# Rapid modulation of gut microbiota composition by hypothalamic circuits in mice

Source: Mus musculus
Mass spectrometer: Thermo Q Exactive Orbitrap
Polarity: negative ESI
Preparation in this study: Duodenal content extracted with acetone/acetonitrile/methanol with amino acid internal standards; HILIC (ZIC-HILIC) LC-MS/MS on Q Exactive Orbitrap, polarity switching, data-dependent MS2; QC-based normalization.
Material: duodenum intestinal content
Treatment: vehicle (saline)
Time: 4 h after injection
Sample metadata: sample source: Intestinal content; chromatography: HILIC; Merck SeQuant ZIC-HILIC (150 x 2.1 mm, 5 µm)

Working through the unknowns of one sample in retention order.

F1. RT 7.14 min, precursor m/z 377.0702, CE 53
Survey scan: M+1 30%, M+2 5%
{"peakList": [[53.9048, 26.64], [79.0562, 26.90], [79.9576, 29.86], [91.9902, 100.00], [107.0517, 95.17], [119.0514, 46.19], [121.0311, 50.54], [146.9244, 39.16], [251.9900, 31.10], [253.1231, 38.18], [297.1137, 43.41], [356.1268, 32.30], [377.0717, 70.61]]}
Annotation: The ion is C18H17O7S-. This scan alone may not settle the call.

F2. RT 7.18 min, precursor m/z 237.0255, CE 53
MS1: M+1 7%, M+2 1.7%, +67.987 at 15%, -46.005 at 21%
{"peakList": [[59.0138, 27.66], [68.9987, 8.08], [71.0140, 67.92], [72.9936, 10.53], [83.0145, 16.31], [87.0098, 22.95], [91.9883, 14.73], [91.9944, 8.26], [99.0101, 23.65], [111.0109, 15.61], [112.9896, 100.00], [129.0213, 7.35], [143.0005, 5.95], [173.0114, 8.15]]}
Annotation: The ion is C7H9O9-. Another ion of the same compound would help confirm this.

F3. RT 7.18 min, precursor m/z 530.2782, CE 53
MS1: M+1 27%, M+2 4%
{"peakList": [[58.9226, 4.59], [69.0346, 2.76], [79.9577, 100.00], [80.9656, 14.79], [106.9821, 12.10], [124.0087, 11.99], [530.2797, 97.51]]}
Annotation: Likely formula C26H45NO8S ([M-H]-, ion C26H44NO8S-). Estimated probability 0.83.
Fragment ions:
  80.9656: HO3S-
  530.2797: precursor
